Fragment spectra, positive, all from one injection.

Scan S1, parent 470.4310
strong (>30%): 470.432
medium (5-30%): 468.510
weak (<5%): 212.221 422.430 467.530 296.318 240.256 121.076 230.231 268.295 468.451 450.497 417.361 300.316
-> Fragments with one fitting formula: 121.076 C7H9N2+. No confident formula. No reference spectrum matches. Observed at 8.0 min.

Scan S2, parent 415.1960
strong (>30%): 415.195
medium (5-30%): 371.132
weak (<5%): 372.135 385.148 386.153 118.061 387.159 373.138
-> Tentative formulas, best first: C25H27N4S+ (score 0.14, explains 47%); C26H33Cl2+ (score 0.11, explains 47%). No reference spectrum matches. Observed at 4.3 min.

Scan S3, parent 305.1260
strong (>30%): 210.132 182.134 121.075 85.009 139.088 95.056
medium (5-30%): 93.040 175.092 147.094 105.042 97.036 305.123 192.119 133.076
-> Fragments with one fitting formula: 133.076 C8H9N2+. No confident formula. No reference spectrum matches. Observed at 3.1 min.

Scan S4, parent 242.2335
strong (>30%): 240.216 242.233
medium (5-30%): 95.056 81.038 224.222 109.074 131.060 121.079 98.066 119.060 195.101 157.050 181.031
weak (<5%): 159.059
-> Neutral losses: H2O to 224.222. No confident formula. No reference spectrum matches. Observed at 3.3 min.

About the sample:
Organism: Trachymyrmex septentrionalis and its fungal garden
MS platform: impact HD
Extract: dichloromethane:methanol 2:1
Latitude and longitude as deposited: 34.93 N, 79.35 W
Material: fungus garden
Study: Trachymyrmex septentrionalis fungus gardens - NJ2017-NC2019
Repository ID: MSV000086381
